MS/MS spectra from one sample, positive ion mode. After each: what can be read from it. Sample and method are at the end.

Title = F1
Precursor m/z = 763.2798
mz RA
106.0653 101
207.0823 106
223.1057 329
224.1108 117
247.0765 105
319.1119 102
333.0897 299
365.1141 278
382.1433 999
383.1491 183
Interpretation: Possibly a dimer of the ion at 382.1433. By mass alone: 106.0653 C7H8N+. RT = 209 s

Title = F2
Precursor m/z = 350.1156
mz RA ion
91.0502 165 C2H7N2O2+
98.9799 119
104.0491 228 C7H6N+
114.0367 608 C5H8NS+
123.1196 125
142.0289 193
160.0419 999 C6H10NO2S+ loss of C10H10N2O2
161.0606 123
202.1007 127 C8H16N3OS+ loss of C8H4O3
214.9365 127
Interpretation: [M+H]+ of C16H19N3O4S; a weak lead is Ampicillin, CC1(C)SC2C(NC(=O)C(N)c3ccccc3)C(=O)N2C1C(=O)O or something close to it. RT = 219 s.
Chance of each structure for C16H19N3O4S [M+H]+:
56% Ampicillin, CC1(C)SC2C(NC(=O)C(N)c3ccccc3)C(=O)N2C1C(=O)O
44% none of these

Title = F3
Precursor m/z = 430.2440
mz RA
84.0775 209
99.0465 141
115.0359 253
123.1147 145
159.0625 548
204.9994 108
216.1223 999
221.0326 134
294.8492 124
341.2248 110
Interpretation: Best ion formula, uncertain: C21H36NO8+. This scan alone may not settle the call. Some main peaks are unassigned, so the spectrum may be mixed. RT = 223 s

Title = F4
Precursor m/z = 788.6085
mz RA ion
95.0849 92 C7H11+
133.0873 129
162.0481 89
184.0730 999
185.0727 112
341.2972 97
478.2442 92
552.0480 93
605.5496 271 C39H73O4+ loss of C5H14NO4P
645.6188 144 C43H81O3+ loss of CH6NO5P
Interpretation: Probably PC 36:1, C44H86NO8P, as [M+H]+. This scan alone may not settle the call. RT = 450 s

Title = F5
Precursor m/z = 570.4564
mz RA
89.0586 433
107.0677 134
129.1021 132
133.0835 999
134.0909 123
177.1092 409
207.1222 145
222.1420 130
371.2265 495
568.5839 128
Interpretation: Best ion formula, uncertain: C29H64NO9+. This spectrum alone may not be enough to confirm it. Some main peaks are unassigned, so the spectrum may be mixed. RT = 471 s

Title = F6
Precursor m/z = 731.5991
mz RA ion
104.1039 78
117.0865 92
184.0730 999
184.8885 97
247.1336 112
299.2003 84 C20H27O2+
538.4677 74
591.5265 79
617.5425 76
696.4500 76
Interpretation: Best ion formula, uncertain: C41H84N2O6P+. This scan alone may not settle the call. RT = 499 s

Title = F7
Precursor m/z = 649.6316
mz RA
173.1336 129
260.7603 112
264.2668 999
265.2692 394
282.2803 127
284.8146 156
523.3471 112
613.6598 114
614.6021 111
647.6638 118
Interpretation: Best ion formula, uncertain: C42H82NO3+. The selected precursor is its M+1 isotope peak. RT = 564 s

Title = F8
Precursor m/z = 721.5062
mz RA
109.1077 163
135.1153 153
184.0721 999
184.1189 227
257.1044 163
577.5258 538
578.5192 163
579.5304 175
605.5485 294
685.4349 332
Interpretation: Unknown. RT = 578 s

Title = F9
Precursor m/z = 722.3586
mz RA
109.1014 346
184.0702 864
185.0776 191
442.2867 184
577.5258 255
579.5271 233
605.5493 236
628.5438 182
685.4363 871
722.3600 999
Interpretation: By mass alone: 109.1014 C8H13+. RT = 583 s

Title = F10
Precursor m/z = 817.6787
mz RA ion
81.0679 62
184.0735 999
184.1143 75
185.0764 110
186.0741 67 C8H12NO4+
339.2883 64
341.3015 65 C21H41O3+
674.6204 79 C40H85NO4P+ loss of C6H9NO3
675.6311 77
817.6859 149 C46H94N2O7P+ precursor
Interpretation: Best ion formula, uncertain: C46H94N2O7P+. RT = 604 s

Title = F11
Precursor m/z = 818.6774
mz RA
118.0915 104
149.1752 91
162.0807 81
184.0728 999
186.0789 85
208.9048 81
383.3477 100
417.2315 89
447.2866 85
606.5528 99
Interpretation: Tentatively the lipid PC O-38:2 (C46H90NO7P, [M+NH4]+). The selected precursor is its M+1 isotope peak. RT = 609 s

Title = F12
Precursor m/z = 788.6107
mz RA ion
89.0487 140
117.0895 134 C6H13O2+
124.0866 154
130.0866 144 C6H12NO2+
184.0730 999
184.8910 134
605.5511 321 C39H73O4+ loss of C5H14NO4P
606.5645 323
647.5986 136 C42H79O4+ loss of C2H8NO4P
786.5993 148
Interpretation: Composition C44H87NO8P+; not identified further. This scan alone may not settle the call. RT = 629 s

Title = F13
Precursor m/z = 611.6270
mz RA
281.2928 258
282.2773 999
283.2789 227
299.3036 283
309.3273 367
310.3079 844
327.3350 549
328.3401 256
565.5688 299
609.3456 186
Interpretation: Unassigned. RT = 647 s

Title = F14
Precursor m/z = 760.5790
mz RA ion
115.0759 127 C6H11O2+
146.9861 114
157.1231 112 C9H17O2+
184.0714 999
215.1633 200 C12H23O3+
226.9523 132
229.1649 146
352.1907 109
507.7606 111
517.5186 149
Interpretation: Tentatively the lipid PC 34:1 (C42H82NO8P, [M+H]+). This scan alone may not settle the call. RT = 661 s

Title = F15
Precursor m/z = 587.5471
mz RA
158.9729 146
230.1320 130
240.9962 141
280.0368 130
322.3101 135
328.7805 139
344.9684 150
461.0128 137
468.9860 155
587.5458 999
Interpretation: Best ion formula, uncertain: C36H72N2NaO2+. This ion alone may not settle the call. Some main peaks are unassigned, so the spectrum may be mixed. RT = 732 s

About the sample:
Instrument: maXis
Run type: blank
Dataset: 3D WinCF Tubes
